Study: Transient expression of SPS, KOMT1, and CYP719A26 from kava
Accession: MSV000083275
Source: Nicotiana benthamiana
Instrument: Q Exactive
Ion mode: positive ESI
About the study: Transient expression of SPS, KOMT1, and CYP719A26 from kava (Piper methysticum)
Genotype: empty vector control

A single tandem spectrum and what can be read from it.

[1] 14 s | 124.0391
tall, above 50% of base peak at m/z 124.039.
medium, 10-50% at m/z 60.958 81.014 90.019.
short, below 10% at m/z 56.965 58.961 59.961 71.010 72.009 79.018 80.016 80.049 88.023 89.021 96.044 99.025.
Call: The ion is C6H6NO2+.
